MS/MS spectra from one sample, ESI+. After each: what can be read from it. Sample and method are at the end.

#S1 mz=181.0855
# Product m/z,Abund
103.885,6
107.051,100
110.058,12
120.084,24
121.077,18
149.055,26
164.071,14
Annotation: Ion formula C10H13O3+; adduct and structure open. This scan alone may not settle the call. Some main peaks are unassigned, so the spectrum may be mixed. Retention 6.5 min.

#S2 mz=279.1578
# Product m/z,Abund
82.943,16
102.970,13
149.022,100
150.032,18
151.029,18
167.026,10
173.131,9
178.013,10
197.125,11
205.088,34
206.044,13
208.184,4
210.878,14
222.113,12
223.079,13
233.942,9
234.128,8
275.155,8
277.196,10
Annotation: [M+H]+ of C16H22O4; a weak lead is Dibutyl phthalate, CCCCOC(=O)c1ccccc1C(=O)OCCCC or something close to it. Some main peaks are unassigned, so the spectrum may be mixed. Retention 6.3 min.

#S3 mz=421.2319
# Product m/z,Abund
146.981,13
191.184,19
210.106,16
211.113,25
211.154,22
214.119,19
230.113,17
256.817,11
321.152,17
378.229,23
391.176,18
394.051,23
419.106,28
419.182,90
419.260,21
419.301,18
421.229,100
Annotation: Ion formula probably C18H39NaO7P+. This scan alone may not settle the call. Some main peaks are unassigned, so the spectrum may be mixed. Retention 6.2 min.

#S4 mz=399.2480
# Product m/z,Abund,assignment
83.086,10,C6H11+
101.101,21,
119.091,6,
128.000,7,
143.010,10,C2H8O5P+
164.904,5,
199.074,46,
199.128,3,
201.072,9,
202.149,10,
299.096,13,
299.160,100,C12H28O6P+ from *OP(=O)(OCCOCCCC)OCCOCCCC
300.179,21,
339.220,9,
341.107,7,
363.138,4,
369.692,12,
378.093,5,
397.319,8,
399.250,68,C18H40O7P+ precursor
Annotation: [M+H]+ of C18H39O7P, probably Tri(butoxyethyl)phosphate, CCCCOCCOP(=O)(OCCOCCCC)OCCOCCCC. Class: Organic phosphoric acids and derivatives. This scan alone may not settle the call. Confidence 0.85. Retention 6.2 min.
Possible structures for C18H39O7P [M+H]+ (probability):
  Tri(butoxyethyl)phosphate, CCCCOCCOP(=O)(OCCOCCCC)OCCOCCCC 0.85
  tris[2-(2-methylpropoxy)ethyl] phosphate, CC(C)COCCOP(=O)(OCCOCC(C)C)OCCOCC(C)C 0.03
  other 0.12

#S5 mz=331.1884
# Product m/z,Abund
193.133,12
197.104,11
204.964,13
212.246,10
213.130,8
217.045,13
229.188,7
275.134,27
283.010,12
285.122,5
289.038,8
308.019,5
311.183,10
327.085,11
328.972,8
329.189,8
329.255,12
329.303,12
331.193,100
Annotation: Ion formula probably C20H27O4+. This scan alone may not settle the call. Retention 6.3 min.

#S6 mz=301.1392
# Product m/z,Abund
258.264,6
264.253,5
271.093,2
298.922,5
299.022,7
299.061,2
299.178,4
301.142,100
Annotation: Ion formula probably C16H22NaO4+. This scan alone may not settle the call. Retention 6.3 min.

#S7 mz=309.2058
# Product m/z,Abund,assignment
83.085,7,C6H11+
85.030,14,C4H5O2+
98.941,7,
111.068,7,
115.037,32,C5H7O3+
133.090,5,
175.109,25,
193.117,7,
197.084,5,
203.106,10,
221.055,7,
221.118,53,C13H17O3+ loss of C5H12O
222.126,5,
223.127,5,
225.141,4,
239.126,5,C13H19O4+ loss of C5H10
249.180,11,
251.169,5,
253.138,21,
254.134,4,
277.179,22,C17H25O3+ loss of CH4O
309.206,100,C18H29O4+ precursor
Annotation: Ion formula probably C18H29O4+. This scan alone may not settle the call. Confidence 0.77. Retention 5.9 min.

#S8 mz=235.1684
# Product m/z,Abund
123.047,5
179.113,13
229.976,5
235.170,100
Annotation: Ion formula probably C15H23O2+. This scan alone may not settle the call. Retention 5.9 min.

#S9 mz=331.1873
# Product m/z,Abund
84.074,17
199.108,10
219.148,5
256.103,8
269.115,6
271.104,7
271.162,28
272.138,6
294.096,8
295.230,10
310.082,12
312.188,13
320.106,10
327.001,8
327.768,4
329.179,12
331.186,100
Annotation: Ion formula probably C18H28NaO4+. Another ion of the same compound would help confirm this. Retention 5.9 min.

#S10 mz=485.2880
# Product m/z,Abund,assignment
86.101,12,
147.072,5,
185.008,16,C7H5O6+
242.188,10,
286.716,7,
292.994,13,
313.268,100,
314.189,6,
314.267,31,
393.233,5,
401.167,12,
419.175,8,
443.207,13,
449.246,6,
449.275,7,
450.267,19,
467.243,13,
Annotation: A weak lead: LPG 16:0, C22H45O9P, [M+H]+. Confidence 0.51. Retention 6.0 min.

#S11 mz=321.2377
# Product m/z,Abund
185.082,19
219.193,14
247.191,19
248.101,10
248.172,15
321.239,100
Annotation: Ion formula probably C18H34NaO3+. Another ion of the same compound would help confirm this. Retention 6.6 min.

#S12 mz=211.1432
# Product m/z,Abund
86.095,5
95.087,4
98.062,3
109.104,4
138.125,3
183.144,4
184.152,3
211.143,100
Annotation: Ion formula C11H19N2O2+; adduct and structure open. Retention 6.5 min.

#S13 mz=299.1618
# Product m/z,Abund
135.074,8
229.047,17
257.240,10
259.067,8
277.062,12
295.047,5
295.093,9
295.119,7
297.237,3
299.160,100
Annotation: Ion formula probably C17H24NaO3+. Another ion of the same compound would help confirm this. Retention 6.1 min.

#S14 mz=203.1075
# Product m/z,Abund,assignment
105.071,9,C8H9+ loss of C5H6O2
156.103,4,
157.129,3,
161.067,9,
161.097,100,C11H13O+ loss of C2H2O
162.073,3,
162.098,15,
175.110,9,C12H15O+ loss of CO
203.105,10,C13H15O2+ precursor
Annotation: Ion formula C13H15O2+; adduct and structure open. This scan alone may not settle the call. Confidence 0.97. Retention 6.1 min.

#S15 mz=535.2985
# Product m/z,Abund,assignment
140.906,5,
176.941,5,
176.987,7,
194.961,12,
194.998,33,
195.953,7,
254.120,7,
269.031,5,
284.161,6,
287.147,7,
290.012,7,
298.934,4,
335.135,5,
341.308,11,C21H41O3+
342.258,3,
342.304,10,
343.309,7,
429.301,7,C20H46O7P+
443.230,7,
489.268,3,
517.289,6,C24H47NaO8P+ loss of H2O
535.298,100,C24H49NaO9P+ precursor
Annotation: A weak lead: LPG 18:0, C24H49O9P, [M+Na]+. Confidence 0.51. Retention 6.7 min.

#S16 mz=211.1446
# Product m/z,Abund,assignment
86.101,3,
98.059,5,C5H8NO+
138.134,4,
141.109,2,
149.009,2,
153.089,4,C9H13O2+ loss of C2H6N2
155.143,6,C10H19O+ loss of CN2O
171.110,3,
183.151,7,C10H19N2O+ loss of CO
187.992,4,
193.078,2,
211.145,100,C11H19N2O2+ precursor
Annotation: Ion formula probably C11H19N2O2+. Class: Carboxylic acids and derivatives. Confidence 0.66. Retention 5.9 min.
Possible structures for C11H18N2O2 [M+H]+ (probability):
  Cyclo(proline-leucine), CC(C)CC1NC(=O)C2CCCN2C1=O 0.35
  other 0.65

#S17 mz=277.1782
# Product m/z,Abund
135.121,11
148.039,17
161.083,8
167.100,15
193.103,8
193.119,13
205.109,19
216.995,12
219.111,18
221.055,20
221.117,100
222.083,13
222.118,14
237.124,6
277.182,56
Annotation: Ion formula probably C17H25O3+. This scan alone may not settle the call. Retention 5.7 min.

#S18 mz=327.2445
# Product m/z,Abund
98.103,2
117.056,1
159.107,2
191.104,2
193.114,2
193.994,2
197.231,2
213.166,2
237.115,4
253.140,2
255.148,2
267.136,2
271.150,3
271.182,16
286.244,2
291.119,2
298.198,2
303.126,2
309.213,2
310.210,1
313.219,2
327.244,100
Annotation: Ion formula probably C21H31N2O+. This scan alone may not settle the call. Retention 6.3 min.

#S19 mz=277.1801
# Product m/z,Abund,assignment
147.067,4,
147.080,5,C10H11O+
158.110,5,
159.076,8,
173.128,4,
177.066,4,
177.129,4,C12H17O+
179.083,5,
179.104,21,C11H15O2+ loss of C6H10O
180.110,3,
183.110,8,
195.051,4,
219.144,7,
221.115,24,C13H17O3+ loss of C4H8
222.121,3,
231.175,3,
233.131,4,
235.168,81,C15H23O2+ loss of C2H2O
236.174,16,
236.231,5,
261.148,4,C16H21O3+ loss of CH4
277.178,100,C17H25O3+ precursor
Annotation: Likely formula C17H24O3 ([M+H]+, ion C17H25O3+). Confidence 0.76. Retention 6.1 min.

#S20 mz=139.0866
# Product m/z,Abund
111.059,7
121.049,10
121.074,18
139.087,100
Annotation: Ion formula probably C7H11N2O+. Retention 6.2 min.

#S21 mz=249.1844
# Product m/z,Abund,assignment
137.063,1,
193.083,1,
193.123,15,C12H17O2+ from *c1cc(C(C)=O)cc(C(C)(C)C)c1O
194.126,2,
249.184,100,C16H25O2+ precursor
Annotation: [M+H]+ of C16H24O2, probably 3',5'-Bis(tert-butyl)-4'-hydroxyacetophenone, CC(=O)c1cc(C(C)(C)C)c(O)c(C(C)(C)C)c1. Confidence 0.86. Retention 6.0 min.
Possible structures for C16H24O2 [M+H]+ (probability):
  3',5'-Bis(tert-butyl)-4'-hydroxyacetophenone, CC(=O)c1cc(C(C)(C)C)c(O)c(C(C)(C)C)c1 0.86
  1-(3,5-dibutyl-4-hydroxyphenyl)ethanone, CCCCc1cc(C(C)=O)cc(CCCC)c1O 0.04
  other 0.10

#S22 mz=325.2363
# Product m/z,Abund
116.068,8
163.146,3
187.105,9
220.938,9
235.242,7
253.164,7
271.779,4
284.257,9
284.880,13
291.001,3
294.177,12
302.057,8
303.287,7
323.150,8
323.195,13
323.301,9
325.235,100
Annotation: Ion formula C17H34NaO4+; adduct and structure open. Another ion of the same compound would help confirm this. Retention 6.5 min.

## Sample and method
Organism: Staphylococcus hominis
Instrument: maXis
Medium: Tryptic Soy Broth
Extract: methanol
Setting: healthy human skin isolate
Material: bacterial culture supernatant extract
Data set: Staphylococcus healthy skin isolates
